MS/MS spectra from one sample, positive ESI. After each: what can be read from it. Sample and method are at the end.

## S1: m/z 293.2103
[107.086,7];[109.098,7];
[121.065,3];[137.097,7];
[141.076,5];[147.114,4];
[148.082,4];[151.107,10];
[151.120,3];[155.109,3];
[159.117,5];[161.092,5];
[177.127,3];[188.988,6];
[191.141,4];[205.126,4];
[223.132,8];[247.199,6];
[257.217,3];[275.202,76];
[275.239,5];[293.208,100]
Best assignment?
C18H29O3+; most likely C18H28O3 as [M+H]+. No structure assigned. Confidence 0.73. Observed at 16.7 min.
Fragment ions: 107.086 = C8H11+; 121.065 = C8H9O+; 137.097 = C9H13O+; 159.117 = C12H15+; 191.141 = C13H19O+; 223.132 = C13H19O3+ (C5H10 lost); 275.202 = C18H27O2+ (H2O lost); 293.208 = C18H29O3+ precursor

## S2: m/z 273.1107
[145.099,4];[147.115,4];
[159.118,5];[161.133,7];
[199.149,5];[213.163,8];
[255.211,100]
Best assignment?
Ion formula probably C14H18NaO4+. Another ion of the same compound would help confirm this. Observed at 16.7 min.

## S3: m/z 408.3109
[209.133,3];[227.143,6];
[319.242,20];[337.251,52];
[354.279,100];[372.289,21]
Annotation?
[M+H]+ of C24H41NO4; best candidate, uncertain: CC(CCC(N)=O)C1CCC2C3C(O)CC4CC(O)CCC4(C)C3CC(O)C12C. Confidence 0.56. Observed at 16.7 min.
Candidates for C24H41NO4 [M+H]+, with the chance of each: CC(CCC(N)=O)C1CCC2C3C(O)CC4CC(O)CCC4(C)C3CC(O)C12C (0.56); CC(CCC(=O)O)C1CCC2C3C(O)CC4CC(N)CCC4(C)C3CC(O)C12C (0.06); none of these (0.38)
Fragment ions: 319.242 = C24H31+ (H11NO4 lost); 337.251 = C24H33O+ (H9NO3 lost); 354.279 = C24H36NO+ (3 H2O lost); 372.289 = C24H38NO2+ (2 H2O lost)

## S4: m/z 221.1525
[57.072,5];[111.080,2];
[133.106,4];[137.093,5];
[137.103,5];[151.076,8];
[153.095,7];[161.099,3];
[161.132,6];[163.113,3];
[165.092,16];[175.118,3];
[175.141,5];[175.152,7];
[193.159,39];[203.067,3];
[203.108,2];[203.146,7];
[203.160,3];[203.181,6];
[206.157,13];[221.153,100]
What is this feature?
C14H21O2+; most likely C14H20O2 as [M+H]+. No structure assigned. Confidence 0.82. Observed at 16.7 min.
Fragment ions: 111.080 = C7H11O+; 151.076 = C9H11O2+ (C5H10 lost); 161.132 = C12H17+ (C2H4O2 lost); 163.113 = C11H15O+ (C3H6O lost); 165.092 = C10H13O2+ (C4H8 lost); 193.159 = C13H21O+ (CO lost); 221.153 = C14H21O2+ precursor

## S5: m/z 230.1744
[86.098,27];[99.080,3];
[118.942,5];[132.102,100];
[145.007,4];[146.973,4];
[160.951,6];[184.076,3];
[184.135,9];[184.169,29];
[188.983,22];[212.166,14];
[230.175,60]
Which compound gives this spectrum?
C12H24NO3+; most likely C12H23NO3 as [M+H]+. No structure assigned. A better scan would help confirm this. Confidence 0.70. Observed at 16.7 min.
Fragment ions: 132.102 = C6H14NO2+ (C6H10O lost); 184.135 = C10H18NO2+ (C2H6O lost); 184.169 = C11H22NO+ (CH2O2 lost); 212.166 = C12H22NO2+ (H2O lost); 230.175 = C12H24NO3+ precursor

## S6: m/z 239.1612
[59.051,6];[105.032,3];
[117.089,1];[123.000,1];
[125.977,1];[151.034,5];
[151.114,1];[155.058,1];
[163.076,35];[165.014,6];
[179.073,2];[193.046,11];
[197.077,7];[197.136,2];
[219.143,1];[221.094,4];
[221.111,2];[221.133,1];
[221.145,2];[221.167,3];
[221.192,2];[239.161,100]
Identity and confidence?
Ion formula probably C12H24NaO3+. This spectrum alone may not be enough to confirm it. Observed at 16.7 min.

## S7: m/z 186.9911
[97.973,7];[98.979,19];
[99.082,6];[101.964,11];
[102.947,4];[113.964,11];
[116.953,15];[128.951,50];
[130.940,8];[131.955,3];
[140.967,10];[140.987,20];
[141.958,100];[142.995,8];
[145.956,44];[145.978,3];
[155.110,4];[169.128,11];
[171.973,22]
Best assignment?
Reads as inorganic or metal-containing ion. Confidence 0.80. Observed at 16.6 min.

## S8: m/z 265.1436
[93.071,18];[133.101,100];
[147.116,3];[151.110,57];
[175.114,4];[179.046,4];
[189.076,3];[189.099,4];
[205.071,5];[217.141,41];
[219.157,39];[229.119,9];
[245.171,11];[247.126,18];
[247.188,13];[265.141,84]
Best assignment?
C15H21O4+; most likely C15H20O4 as [M+H]+. No structure assigned. Confidence 0.71. Observed at 16.8 min.
Fragment ions: 93.071 = C7H9+; 133.101 = C10H13+; 151.110 = C10H15O+; 265.141 = C15H21O4+ precursor

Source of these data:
Instrument: TripleTOF 5600
Preparation in this study: Cell-free supernatant lyophilized, extracted with cold acetone, resuspended in water:acetonitrile 95:5. Phenyl-Hexyl nanoLC, TripleTOF 5600+ ESI positive, data-dependent acquisition.
Method: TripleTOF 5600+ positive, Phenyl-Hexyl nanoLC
Run type: medium control
Treatment: 1 M NaCl (optimal)
Material: culture medium
Data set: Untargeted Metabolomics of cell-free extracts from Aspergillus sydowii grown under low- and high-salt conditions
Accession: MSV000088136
